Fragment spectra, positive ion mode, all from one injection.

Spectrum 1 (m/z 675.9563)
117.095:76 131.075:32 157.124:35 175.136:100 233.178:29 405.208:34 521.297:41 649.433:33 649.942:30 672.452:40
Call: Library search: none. No formula scored well. RT 475 s.

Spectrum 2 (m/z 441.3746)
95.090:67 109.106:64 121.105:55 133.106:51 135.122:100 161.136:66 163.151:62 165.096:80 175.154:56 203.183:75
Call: Composition C30H49O2+; not identified further. This scan alone may not settle the call. Much of the strong signal is not assigned to this ion. RT 455 s.

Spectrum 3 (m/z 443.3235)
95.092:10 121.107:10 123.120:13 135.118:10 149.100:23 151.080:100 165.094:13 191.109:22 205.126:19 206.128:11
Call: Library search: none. No formula scored well. RT 471 s.

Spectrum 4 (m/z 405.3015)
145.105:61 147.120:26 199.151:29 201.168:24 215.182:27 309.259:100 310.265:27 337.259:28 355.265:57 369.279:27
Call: Composition C25H41O4+; not identified further. This scan alone may not settle the call. Much of the strong signal is not assigned to this ion. RT 402 s.

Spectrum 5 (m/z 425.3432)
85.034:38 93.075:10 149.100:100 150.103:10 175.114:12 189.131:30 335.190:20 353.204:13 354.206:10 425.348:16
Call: Ion formula probably C29H45O2+. Much of the strong signal is not assigned to this ion. RT 401 s.

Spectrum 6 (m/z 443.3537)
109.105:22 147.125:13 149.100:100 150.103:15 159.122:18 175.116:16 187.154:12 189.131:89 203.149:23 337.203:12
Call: Ion formula probably C29H47O3+. This scan alone may not settle the call. Much of the strong signal is not assigned to this ion. RT 404 s.

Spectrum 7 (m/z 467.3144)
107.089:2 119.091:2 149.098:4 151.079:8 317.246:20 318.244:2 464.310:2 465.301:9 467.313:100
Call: Ion formula probably C28H44NaO4+. This scan alone may not settle the call. RT 434 s.

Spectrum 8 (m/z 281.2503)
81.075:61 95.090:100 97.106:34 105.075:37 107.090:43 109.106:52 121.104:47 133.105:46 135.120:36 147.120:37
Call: Composition C18H33O2+; not identified further. This scan alone may not settle the call. Much of the strong signal is not assigned to this ion. RT 404 s.

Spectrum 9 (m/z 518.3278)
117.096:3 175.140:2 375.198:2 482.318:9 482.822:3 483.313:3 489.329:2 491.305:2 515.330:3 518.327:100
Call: Ion formula probably C26H49NO7P+. This scan alone may not settle the call. RT 424 s.

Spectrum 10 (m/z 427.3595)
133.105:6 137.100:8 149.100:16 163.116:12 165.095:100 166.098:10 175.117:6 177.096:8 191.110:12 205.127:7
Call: Composition C29H47O2+; not identified further. This scan alone may not settle the call. Much of the strong signal is not assigned to this ion. RT 496 s.

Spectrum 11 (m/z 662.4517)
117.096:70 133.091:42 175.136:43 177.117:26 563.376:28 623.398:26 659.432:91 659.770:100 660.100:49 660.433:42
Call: Ion formula probably C34H64NO11+. The call may need more than this one scan. RT 543 s.

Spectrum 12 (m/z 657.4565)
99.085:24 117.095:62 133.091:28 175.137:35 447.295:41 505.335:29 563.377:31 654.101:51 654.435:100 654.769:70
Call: Ion formula probably C34H66NaO10+. The call may need more than this one scan. Much of the strong signal is not assigned to this ion. RT 571 s.

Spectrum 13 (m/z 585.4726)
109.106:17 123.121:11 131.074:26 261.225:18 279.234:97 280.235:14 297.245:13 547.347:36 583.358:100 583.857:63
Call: Ion formula probably C34H65O7+. This scan alone may not settle the call. Much of the strong signal is not assigned to this ion. RT 448 s.

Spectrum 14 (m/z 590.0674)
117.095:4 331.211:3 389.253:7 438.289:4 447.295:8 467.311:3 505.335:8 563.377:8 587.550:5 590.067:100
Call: Reads as inorganic or metal-containing ion. This scan alone may not settle the call. (p = 0.78). RT 603 s.

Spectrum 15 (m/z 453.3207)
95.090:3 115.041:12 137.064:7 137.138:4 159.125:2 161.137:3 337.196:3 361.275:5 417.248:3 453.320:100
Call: Ion formula probably C24H46NaO6+. RT 413 s.

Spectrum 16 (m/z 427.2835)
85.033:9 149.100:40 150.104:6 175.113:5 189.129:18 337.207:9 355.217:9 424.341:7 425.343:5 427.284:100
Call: Composition C25H40NaO4+; not identified further. Another ion of the same compound would help confirm this. RT 403 s.

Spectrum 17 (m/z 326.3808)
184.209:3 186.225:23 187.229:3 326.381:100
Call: Ion formula probably C22H48N+. This scan alone may not settle the call. RT 442 s.

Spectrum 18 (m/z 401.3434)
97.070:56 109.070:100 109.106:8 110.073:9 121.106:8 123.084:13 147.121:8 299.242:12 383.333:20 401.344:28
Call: Likely formula C27H44O2 ([M+H]+, ion C27H45O2+). Much of the strong signal is not assigned to this ion. RT 491 s.

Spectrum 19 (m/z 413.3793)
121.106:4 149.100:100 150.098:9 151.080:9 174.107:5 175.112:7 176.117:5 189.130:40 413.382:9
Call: Ion formula probably C29H49O+. This scan alone may not settle the call. Much of the strong signal is not assigned to this ion. RT 480 s.

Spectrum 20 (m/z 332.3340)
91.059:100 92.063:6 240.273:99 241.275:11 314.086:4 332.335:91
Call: Composition C23H42N+; not identified further. This scan alone may not settle the call. Much of the strong signal is not assigned to this ion. RT 424 s.

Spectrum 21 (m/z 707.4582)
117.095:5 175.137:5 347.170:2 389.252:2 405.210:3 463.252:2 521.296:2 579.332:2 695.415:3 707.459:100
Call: Ion formula probably C34H68NaO13+. This scan alone may not settle the call. RT 487 s.

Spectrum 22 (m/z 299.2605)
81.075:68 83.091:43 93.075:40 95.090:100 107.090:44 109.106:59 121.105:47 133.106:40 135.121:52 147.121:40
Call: Composition C18H35O3+; not identified further. This scan alone may not settle the call. Much of the strong signal is not assigned to this ion. RT 404 s.

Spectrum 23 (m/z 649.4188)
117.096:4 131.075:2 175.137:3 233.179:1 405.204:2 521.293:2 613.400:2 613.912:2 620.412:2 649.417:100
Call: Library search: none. No formula scored well. Losses from the precursor: 2 H2O to 613.400. RT 463 s.

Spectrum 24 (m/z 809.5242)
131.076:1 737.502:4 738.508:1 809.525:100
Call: Ion formula probably C39H78NaO15+. Another ion of the same compound would help confirm this. (p = 0.70). RT 396 s.
Peak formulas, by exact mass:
809.525 C39H78NaO15+ (precursor)
737.502 C36H74NaO13+ loss of C3H4O2

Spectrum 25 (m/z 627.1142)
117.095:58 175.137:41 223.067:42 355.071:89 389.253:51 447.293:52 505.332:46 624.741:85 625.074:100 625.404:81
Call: Reads as siloxane background ion. This scan alone may not settle the call. (p = 0.93). RT 540 s.

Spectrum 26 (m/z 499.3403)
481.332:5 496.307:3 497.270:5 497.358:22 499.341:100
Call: Ion formula probably C29H48NaO5+. This scan alone may not settle the call. RT 485 s.

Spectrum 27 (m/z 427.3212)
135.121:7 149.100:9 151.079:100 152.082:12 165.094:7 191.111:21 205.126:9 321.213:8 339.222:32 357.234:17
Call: Ion formula probably C28H43O3+. Much of the strong signal is not assigned to this ion. RT 432 s.

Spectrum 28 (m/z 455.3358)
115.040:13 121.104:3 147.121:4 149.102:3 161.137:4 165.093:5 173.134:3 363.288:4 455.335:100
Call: Ion formula probably C24H48NaO6+. (p = 0.50). RT 438 s.
Peak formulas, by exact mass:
455.335 C24H48NaO6+ (precursor)
363.288 C21H40NaO3+ loss of C3H8O3
173.134 C13H17+
165.093 C10H13O2+
115.040 C5H7O3+

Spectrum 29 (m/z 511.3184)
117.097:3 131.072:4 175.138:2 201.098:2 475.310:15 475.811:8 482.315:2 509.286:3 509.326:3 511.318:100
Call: Composition C26H49NaO6P+; not identified further. Another ion of the same compound would help confirm this. RT 409 s.

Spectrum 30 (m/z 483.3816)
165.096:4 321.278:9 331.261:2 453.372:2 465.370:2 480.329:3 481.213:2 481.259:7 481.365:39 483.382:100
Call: Ion formula probably C30H52NaO3+. This scan alone may not settle the call. RT 486 s.

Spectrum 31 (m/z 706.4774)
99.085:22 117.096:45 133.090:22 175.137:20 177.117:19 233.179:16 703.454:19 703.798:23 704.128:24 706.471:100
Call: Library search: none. No formula scored well. RT 537 s.

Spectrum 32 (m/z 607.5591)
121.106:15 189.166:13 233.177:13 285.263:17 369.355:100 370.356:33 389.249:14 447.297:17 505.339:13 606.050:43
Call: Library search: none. No formula scored well. RT 503 s.

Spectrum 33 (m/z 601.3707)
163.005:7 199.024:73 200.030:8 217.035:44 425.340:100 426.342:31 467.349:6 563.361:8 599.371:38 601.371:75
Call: Ion formula probably C33H54NaO8+. Another ion of the same compound would help confirm this. (p = 0.79). RT 411 s.
Peak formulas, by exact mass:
601.371 C33H54NaO8+ (precursor)
425.340 C27H46NaO2+
217.035 C8H9O7+
199.024 C8H7O6+

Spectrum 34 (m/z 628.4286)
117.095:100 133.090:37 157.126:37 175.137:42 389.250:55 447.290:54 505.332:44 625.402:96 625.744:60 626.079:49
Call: Reads as siloxane background ion. This scan alone may not settle the call. (p = 0.93). RT 536 s.

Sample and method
Organism: Mus musculus
Instrument: impact
Study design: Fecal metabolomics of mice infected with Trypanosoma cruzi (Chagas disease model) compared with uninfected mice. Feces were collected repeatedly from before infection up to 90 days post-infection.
This injection: infection phase: post; material: feces; method: LC-MS C18 positive ESI, maXis Impact; extract: 50% methanol; treatment: uninfected control; latitude and longitude as deposited: 32.84 N, 117.26 W; time: day 14 post-infection; health: healthy
